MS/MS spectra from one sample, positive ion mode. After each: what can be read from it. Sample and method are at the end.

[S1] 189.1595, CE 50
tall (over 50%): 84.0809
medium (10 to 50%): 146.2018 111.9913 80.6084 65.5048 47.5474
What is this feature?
Ion formula C9H21N2O2+; adduct and structure open. This ion alone may not settle the call. Much of the strong signal is not assigned to this ion. The spectrum may be mixed. Observed at 13.7 min.

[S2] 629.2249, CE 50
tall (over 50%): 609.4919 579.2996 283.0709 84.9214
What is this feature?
Ion formula probably C36H34N2NaO7+. This ion alone may not settle the call. Much of the strong signal is not assigned to this ion. Observed at 9.6 min.

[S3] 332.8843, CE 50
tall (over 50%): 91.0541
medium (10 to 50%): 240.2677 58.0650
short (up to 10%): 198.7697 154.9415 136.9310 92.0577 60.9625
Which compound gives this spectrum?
Not annotated. The spectrum may be mixed. Observed at 13.5 min.

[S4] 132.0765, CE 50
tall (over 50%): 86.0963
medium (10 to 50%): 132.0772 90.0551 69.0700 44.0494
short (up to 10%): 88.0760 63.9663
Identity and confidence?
Ion formula C4H10N3O2+; adduct and structure open. Much of the strong signal is not assigned to this ion. The spectrum may be mixed. Observed at 13.6 min.

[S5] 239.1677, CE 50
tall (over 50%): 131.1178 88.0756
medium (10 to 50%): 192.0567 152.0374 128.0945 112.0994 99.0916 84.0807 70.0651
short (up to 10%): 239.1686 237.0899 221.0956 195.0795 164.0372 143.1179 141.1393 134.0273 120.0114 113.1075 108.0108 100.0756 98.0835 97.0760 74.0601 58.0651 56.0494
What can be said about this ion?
No annotation. Observed at 9.7 min.

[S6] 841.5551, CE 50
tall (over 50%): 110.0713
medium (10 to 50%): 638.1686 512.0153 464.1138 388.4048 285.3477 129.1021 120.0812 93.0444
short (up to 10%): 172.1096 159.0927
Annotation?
Unassigned. The spectrum may be mixed. Observed at 14.5 min.

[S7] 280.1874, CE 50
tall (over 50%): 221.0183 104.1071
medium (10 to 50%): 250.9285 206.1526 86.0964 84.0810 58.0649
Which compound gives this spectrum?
No confident match or formula. The spectrum may be mixed. Observed at 10.2 min.

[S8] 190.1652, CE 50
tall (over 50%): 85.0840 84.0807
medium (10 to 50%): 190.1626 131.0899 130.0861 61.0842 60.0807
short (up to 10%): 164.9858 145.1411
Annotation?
No annotation. Observed at 12.2 min.

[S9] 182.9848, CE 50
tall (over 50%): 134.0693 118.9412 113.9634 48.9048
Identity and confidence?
Reads as inorganic or metal-containing ion. Estimated probability 0.65. The spectrum may be mixed. Observed at 14.9 min.

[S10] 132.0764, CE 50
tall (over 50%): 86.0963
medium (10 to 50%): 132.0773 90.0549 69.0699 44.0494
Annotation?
Ion formula probably C4H10N3O2+. Much of the strong signal is not assigned to this ion. The spectrum may be mixed. Observed at 11.9 min.

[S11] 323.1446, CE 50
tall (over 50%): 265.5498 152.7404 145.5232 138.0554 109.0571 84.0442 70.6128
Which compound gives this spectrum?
Ion formula C12H23N2O8+; adduct and structure open. This scan alone may not settle the call. Much of the strong signal is not assigned to this ion. Observed at 10.5 min.

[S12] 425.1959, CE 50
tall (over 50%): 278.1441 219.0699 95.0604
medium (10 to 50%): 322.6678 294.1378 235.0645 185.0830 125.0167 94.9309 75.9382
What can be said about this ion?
Unknown. Observed at 13.5 min.

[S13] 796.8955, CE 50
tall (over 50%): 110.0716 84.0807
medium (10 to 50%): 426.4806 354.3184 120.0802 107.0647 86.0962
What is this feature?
Not annotated. The spectrum may be mixed. Observed at 14.6 min.

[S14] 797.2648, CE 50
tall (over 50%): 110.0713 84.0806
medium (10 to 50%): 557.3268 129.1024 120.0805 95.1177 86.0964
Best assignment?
Unknown. Observed at 14.8 min.

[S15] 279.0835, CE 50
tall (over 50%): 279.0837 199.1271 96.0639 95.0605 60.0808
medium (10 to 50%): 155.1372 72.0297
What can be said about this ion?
Ion formula C9H16N3O5S+; adduct and structure open. What was isolated is the M+1 isotope of that ion. Observed at 12.4 min.

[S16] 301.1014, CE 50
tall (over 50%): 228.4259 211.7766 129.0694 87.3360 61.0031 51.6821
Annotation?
Ion formula C8H18KN6O4+; adduct and structure open. This ion alone may not settle the call. Much of the strong signal is not assigned to this ion. Observed at 9.0 min.

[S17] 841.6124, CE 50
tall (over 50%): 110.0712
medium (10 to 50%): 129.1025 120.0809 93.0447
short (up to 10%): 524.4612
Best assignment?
No annotation. The spectrum may be mixed. Observed at 15.0 min.

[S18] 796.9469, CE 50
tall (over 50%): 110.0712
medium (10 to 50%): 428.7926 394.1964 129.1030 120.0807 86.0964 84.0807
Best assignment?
Unknown. The spectrum may be mixed. Observed at 15.0 min.

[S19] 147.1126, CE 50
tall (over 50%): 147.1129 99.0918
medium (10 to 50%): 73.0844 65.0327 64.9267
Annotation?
Ion formula C6H15N2O2+; adduct and structure open. Observed at 11.6 min.

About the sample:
Source: Homo sapiens (uninfected)
MS platform: Thermo Orbitrap Exploris 240
Run details: health: uninfected; time: 8 h; material: red blood cells; treatment: vehicle (DMSO); chromatography: HILIC; Atlantis Premier BEH Z-HILIC (100 x 2.1mm, 1.7um)
Project: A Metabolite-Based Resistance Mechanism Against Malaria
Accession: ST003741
